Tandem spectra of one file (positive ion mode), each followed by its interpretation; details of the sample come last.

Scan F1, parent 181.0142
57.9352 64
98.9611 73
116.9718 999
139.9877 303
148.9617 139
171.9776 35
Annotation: Reads as inorganic or metal-containing ion. (p = 0.80). It comes off at 9.1 min.

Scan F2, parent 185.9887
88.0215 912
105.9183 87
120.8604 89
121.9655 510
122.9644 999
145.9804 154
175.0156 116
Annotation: Reads as inorganic or metal-containing ion. A better scan would help confirm this. (p = 0.78). It comes off at 9.1 min.

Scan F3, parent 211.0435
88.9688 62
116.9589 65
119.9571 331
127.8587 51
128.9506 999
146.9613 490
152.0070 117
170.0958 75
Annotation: Reads as inorganic or metal-containing ion. (p = 0.80). It comes off at 9.1 min.

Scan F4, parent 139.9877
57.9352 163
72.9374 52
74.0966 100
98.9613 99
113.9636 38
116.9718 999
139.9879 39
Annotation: Reads as inorganic or metal-containing ion. A better scan would help confirm this. (p = 0.78). It comes off at 9.1 min.

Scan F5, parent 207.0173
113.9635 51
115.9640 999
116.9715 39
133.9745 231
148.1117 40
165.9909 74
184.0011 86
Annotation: Reads as inorganic or metal-containing ion. (p = 0.80). It comes off at 9.1 min.

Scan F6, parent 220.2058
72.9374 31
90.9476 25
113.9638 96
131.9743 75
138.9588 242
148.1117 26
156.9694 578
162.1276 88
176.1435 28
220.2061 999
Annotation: Reads as inorganic or metal-containing ion. (p = 0.80). It comes off at 9.1 min.

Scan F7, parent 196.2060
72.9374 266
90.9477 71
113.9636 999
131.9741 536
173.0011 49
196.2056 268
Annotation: Reads as inorganic or metal-containing ion. (p = 0.80). It comes off at 9.1 min.

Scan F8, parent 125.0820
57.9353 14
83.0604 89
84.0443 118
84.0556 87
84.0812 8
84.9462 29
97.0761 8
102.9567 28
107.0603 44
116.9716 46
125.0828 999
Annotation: By mass alone: 97.0761 C5H9N2+, 84.0812 C5H10N+, 84.0556 C3H6N3+, 84.0443 C4H6NO+, 83.0604 C4H7N2+. Possible markers: 84.0443 (glutamate or glutamine fragment). No confident formula. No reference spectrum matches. It comes off at 9.1 min.

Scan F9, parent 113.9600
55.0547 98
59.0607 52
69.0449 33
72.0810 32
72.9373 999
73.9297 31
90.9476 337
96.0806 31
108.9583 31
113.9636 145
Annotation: Reads as inorganic or metal-containing ion. (p = 0.80). It comes off at 9.2 min.

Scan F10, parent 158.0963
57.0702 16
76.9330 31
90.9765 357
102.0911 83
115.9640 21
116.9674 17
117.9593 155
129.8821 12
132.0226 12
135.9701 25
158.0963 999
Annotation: Reads as inorganic or metal-containing ion. A better scan would help confirm this. (p = 0.78). It comes off at 9.2 min.

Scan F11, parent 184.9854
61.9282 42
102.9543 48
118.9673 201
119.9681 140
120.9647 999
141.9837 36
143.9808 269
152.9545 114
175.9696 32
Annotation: Reads as inorganic or metal-containing ion. (p = 0.80). It comes off at 9.2 min.

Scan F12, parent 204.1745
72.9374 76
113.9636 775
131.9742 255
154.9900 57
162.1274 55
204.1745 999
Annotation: Ion formula probably C14H22N+. The call may need more than this one scan. Much of the strong signal is not assigned to this ion. It comes off at 9.2 min.

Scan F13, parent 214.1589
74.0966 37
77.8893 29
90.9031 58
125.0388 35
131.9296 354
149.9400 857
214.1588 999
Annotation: Reads as inorganic or metal-containing ion. (p = 0.80). It comes off at 9.2 min.

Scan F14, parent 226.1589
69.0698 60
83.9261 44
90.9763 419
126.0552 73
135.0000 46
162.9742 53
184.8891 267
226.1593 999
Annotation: Ion formula probably C16H20N+. A better scan would help confirm this. It comes off at 9.2 min.

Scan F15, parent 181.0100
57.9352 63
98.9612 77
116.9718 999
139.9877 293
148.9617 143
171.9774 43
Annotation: Reads as inorganic or metal-containing ion. (p = 0.80). It comes off at 9.2 min.

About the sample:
Organism: Rattus norvegicus
Instrument: Q Exactive
Extract: 50% MeOH
Material: cecum
Setting: site MI
Method: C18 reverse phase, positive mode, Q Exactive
Data set: CMI - SEED - Cecum Metabolomics
